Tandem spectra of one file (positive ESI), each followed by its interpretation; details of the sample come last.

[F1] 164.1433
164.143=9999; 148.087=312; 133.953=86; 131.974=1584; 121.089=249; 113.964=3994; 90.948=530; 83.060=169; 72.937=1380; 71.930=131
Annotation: Likely inorganic or metal-containing ion. Retention 8.2 min.

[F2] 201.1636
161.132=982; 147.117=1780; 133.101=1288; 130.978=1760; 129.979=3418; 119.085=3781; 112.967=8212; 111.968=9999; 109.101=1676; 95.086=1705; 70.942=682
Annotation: Composition C15H21+; not identified further. Much of the strong signal is not assigned to this ion. Retention 8.0 min.

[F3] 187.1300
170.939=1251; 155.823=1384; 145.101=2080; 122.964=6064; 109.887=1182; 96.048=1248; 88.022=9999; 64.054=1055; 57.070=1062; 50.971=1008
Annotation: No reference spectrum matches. No formula scored well. Retention 8.0 min.

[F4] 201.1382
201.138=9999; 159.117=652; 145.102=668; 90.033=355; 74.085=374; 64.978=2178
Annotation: C13H17N2+; most likely C13H16N2 as [M+H]+. No structure assigned. Retention 8.1 min.

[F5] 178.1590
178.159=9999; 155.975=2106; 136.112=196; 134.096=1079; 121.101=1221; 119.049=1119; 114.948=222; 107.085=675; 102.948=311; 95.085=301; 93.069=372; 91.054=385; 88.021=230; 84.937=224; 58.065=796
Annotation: Ion formula probably C12H20N+. Retention 8.0 min.
Annotated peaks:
m/z 178.159 C12H20N+ precursor
m/z 136.112 C9H14N+ (loss of C3H6)
m/z 134.096 C9H12N+ (loss of C3H8)
m/z 121.101 C9H13+ (loss of C3H7N)
m/z 107.085 C8H11+ (loss of C4H9N)
m/z 95.085 C7H11+ (loss of C5H9N)
m/z 93.069 C7H9+ (loss of C5H11N)
m/z 91.054 C7H7+ (loss of C5H13N)
m/z 58.065 C3H8N+

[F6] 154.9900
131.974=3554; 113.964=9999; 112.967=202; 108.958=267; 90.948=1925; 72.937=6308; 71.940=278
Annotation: Likely inorganic or metal-containing ion. Retention 8.0 min.

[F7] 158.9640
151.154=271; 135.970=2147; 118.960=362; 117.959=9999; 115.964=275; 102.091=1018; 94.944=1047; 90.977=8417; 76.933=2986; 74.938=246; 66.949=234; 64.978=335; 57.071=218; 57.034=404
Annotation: Likely inorganic or metal-containing ion. Retention 8.0 min.

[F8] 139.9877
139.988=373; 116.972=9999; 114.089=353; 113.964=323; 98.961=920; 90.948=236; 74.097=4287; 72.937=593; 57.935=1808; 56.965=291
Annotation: Likely inorganic or metal-containing ion. Retention 7.9 min.

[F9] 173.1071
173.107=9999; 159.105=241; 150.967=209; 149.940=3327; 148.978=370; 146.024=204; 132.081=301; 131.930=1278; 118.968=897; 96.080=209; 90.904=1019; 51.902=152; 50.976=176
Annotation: Likely inorganic or metal-containing ion. Retention 8.1 min.

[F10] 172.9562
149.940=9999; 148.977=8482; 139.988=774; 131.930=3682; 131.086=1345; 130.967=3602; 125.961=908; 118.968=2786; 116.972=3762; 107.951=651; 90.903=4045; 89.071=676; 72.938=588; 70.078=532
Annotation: Likely inorganic or metal-containing ion. Retention 8.1 min.

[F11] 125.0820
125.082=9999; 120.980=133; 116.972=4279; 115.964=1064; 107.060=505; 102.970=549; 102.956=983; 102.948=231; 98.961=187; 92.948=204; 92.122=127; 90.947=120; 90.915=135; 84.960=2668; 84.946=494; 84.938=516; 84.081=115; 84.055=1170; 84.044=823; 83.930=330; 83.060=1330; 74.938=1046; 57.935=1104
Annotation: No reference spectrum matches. No formula scored well. Small ions: 84.055 C3H6N3+, 84.044 C4H6NO+, 83.060 C4H7N2+. Possible markers: 84.044 (glutamate or glutamine fragment). Retention 8.1 min.

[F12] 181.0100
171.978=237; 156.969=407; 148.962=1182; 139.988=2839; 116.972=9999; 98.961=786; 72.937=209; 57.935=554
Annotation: Likely inorganic or metal-containing ion. Retention 8.1 min.

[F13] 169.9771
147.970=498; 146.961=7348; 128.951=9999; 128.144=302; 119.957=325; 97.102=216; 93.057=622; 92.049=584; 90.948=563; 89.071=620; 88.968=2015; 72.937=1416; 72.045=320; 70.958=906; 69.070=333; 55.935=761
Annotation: Likely inorganic or metal-containing ion. Retention 7.9 min.

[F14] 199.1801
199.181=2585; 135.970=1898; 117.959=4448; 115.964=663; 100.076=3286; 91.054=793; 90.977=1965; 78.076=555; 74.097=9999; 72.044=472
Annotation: C11H23N2O+; most likely C11H22N2O as [M+H]+. No structure assigned. Class: Organic carbonic acids and derivatives. Retention 8.2 min.
Possible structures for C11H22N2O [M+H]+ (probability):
3-cyclohexyl-1,1-diethylurea, CCN(CC)C(=O)NC1CCCCC1 (0.49)
none of these (0.51)
Annotated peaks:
m/z 199.181 C11H23N2O+ precursor
m/z 100.076 C5H10NO+ (loss of C6H13N)
m/z 91.054 C7H7+
m/z 74.097 C4H12N+
m/z 72.044 C3H6NO+

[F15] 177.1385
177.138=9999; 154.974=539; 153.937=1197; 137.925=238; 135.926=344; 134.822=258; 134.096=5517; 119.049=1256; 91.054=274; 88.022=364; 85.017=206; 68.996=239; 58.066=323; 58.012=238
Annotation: Composition C11H17N2+; not identified further. This scan alone may not settle the call. Retention 8.2 min.
Possible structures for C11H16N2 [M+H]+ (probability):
1-methyl-3-phenylpiperazine, CN1CCNC(c2ccccc2)C1 (0.14)
1-(3-Methylphenyl)piperazine, Cc1cccc(N2CCNCC2)c1 (0.09)
1-(4-methylphenyl)piperazine, Cc1ccc(N2CCNCC2)cc1 (0.03)
none of these (0.74)
Annotated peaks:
m/z 177.138 C11H17N2+ precursor
m/z 134.096 C9H12N+ (loss of C2H5N)
m/z 91.054 C7H7+ (loss of C4H10N2)
m/z 58.066 C3H8N+

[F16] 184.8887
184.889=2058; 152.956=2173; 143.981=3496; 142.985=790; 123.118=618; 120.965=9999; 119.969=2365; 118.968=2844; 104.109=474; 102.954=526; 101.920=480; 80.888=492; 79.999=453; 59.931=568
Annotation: Likely inorganic or metal-containing ion. Retention 8.2 min.

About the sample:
Source: Rattus norvegicus
MS platform: Q Exactive
Method: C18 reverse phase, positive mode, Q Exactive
Extract: 50% MeOH
Material: cecum
Setting: site MI
Data set: CMI - SEED - Cecum Metabolomics
